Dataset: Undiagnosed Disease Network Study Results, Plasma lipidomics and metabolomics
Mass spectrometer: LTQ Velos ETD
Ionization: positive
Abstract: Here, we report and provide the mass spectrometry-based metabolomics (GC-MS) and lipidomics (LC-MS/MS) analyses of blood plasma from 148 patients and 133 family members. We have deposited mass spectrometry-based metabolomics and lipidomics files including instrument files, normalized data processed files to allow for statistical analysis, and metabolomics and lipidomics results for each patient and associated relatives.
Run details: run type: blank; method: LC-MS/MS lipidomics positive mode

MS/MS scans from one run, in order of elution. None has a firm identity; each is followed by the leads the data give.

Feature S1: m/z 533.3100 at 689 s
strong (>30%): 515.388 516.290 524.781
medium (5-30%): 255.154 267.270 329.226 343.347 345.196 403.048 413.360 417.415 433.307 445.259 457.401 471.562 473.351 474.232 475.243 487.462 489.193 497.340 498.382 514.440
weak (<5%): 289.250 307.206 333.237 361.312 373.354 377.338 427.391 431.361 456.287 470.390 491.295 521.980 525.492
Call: Tentative composition C30H45O8+. A better scan would help confirm this. Some main peaks are unassigned, so the spectrum may be mixed.

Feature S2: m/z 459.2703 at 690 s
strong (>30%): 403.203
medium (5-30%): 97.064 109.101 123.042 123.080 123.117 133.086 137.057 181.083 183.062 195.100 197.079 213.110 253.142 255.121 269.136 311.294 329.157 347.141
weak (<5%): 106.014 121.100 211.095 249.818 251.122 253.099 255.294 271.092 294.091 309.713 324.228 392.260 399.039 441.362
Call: By mass alone: 133.086 C6H13O3+, 123.117 C9H15+, 123.080 C8H11O+, 109.101 C8H13+, 97.064 C6H9O+.

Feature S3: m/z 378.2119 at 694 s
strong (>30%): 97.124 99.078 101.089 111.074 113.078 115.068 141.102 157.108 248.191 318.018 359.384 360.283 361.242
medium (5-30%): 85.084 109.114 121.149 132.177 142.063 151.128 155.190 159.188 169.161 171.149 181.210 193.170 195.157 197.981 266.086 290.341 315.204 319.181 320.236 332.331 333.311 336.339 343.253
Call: By mass alone: 171.149 C9H19N2O+, 141.102 C7H13N2O+.

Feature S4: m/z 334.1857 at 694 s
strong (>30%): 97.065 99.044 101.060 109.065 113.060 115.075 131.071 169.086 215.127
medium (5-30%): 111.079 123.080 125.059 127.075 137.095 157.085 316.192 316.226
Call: Tentative composition C15H28NO7+. This spectrum alone may not be enough to confirm it. Estimated probability 0.82.
Annotated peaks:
215.127: C11H19O4+
169.086: C9H13O3+
157.085: C8H13O3+
137.095: C9H13O+
131.071: C6H11O3+
127.075: C7H11O2+
125.059: C7H9O2+
123.080: C8H11O+
115.075: C6H11O2+
113.060: C6H9O2+
111.079: C7H11O+
109.065: C7H9O+
101.060: C5H9O2+
99.044: C5H7O2+
97.065: C6H9O+

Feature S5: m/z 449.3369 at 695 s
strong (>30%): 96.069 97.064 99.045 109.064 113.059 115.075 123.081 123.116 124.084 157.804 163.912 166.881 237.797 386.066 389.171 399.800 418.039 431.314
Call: Tentative composition C26H45N2O4+. A better scan would help confirm this.

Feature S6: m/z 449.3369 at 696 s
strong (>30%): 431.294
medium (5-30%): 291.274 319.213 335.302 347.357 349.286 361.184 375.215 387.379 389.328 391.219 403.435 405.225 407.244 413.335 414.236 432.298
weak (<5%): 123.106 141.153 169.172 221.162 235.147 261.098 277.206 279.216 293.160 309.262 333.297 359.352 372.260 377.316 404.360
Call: Tentative composition C26H45N2O4+. A better scan would help confirm this.

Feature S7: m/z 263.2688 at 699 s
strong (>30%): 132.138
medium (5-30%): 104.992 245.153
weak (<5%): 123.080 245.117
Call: Tentative composition C14H35N2O2+. Estimated probability 0.74.
Annotated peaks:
132.138: C7H18NO+

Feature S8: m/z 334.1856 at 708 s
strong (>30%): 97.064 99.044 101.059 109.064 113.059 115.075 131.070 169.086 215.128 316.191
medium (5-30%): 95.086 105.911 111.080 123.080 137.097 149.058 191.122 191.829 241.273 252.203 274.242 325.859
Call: Tentative composition C15H28NO7+. This spectrum alone may not be enough to confirm it. Estimated probability 0.82.
Annotated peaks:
215.128: C11H19O4+
169.086: C9H13O3+
131.070: C6H11O3+
123.080: C8H11O+
115.075: C6H11O2+
113.059: C6H9O2+
111.080: C7H11O+
109.064: C7H9O+
101.059: C5H9O2+
99.044: C5H7O2+
97.064: C6H9O+
95.086: C7H11+

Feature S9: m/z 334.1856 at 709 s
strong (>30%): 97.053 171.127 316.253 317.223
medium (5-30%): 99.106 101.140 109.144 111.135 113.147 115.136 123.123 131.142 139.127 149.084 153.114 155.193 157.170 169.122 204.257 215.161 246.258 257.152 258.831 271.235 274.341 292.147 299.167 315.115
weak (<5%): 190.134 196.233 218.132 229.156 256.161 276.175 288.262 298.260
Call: By mass alone: 169.122 C10H17O2+, 157.170 C9H21N2+.

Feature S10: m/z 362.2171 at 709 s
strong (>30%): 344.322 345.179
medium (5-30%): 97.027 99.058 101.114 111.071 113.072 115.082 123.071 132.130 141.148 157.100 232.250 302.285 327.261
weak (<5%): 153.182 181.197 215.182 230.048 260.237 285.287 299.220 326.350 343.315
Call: Composition C17H32NO7+; not identified further. A better scan would help confirm this.

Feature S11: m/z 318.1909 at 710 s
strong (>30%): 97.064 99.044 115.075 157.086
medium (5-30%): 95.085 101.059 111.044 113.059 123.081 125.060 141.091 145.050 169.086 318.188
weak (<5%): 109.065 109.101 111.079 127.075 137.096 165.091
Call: Likely formula C15H24O6 ([M+NH4]+, ion C15H28NO6+). Estimated probability 0.87.
Annotated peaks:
318.188: C15H28NO6+ (precursor)
169.086: C9H13O3+
157.086: C8H13O3+
145.050: C6H9O4+
141.091: C8H13O2+
137.096: C9H13O+
125.060: C7H9O2+
123.081: C8H11O+
115.075: C6H11O2+
113.059: C6H9O2+
111.044: C6H7O2+
109.065: C7H9O+
101.059: C5H9O2+
99.044: C5H7O2+
97.064: C6H9O+
95.085: C7H11+
Ranked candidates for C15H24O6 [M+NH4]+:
11% CC=COC1C(C2COC(C)(C)O2)OC2OC(C)(C)OC21
89% something else

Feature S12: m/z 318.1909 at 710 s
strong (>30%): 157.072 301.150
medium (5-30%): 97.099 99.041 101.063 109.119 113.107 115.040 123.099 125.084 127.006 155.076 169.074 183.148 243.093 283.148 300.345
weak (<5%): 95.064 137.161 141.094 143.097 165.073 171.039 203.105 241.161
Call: Composition C15H28NO6+; not identified further. A better scan would help confirm this.

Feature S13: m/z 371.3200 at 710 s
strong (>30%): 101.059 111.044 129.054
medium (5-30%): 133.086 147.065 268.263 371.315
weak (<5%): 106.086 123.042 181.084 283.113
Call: Reads as siloxane background ion. A better scan would help confirm this. Estimated probability 0.93.

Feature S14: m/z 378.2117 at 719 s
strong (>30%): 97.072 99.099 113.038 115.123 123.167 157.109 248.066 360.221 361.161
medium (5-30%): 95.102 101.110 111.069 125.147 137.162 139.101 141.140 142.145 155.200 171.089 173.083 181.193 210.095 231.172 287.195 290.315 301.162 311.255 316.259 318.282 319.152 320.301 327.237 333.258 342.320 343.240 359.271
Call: By mass alone: 157.109 C6H13N4O+, 115.123 C6H15N2+.

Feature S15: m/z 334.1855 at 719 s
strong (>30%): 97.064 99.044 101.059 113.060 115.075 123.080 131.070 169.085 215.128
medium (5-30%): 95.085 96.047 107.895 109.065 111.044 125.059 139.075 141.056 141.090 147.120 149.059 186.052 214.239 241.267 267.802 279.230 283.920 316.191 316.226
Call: Likely formula C15H24O7 ([M+NH4]+, ion C15H28NO7+). A better scan would help confirm this. Estimated probability 0.75.
Annotated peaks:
215.128: C11H19O4+
186.052: C8H10O5+•
169.085: C9H13O3+
149.059: C9H9O2+
141.090: C8H13O2+
139.075: C8H11O2+
131.070: C6H11O3+
125.059: C7H9O2+
123.080: C8H11O+
115.075: C6H11O2+
113.060: C6H9O2+
111.044: C6H7O2+
109.065: C7H9O+
101.059: C5H9O2+
99.044: C5H7O2+
97.064: C6H9O+
95.085: C7H11+

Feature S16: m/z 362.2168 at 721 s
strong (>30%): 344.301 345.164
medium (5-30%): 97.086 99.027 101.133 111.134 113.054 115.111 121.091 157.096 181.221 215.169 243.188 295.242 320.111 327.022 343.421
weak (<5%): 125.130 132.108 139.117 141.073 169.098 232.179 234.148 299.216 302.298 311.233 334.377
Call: Composition C17H32NO7+; not identified further. A better scan would help confirm this. Some main peaks are unassigned, so the spectrum may be mixed.
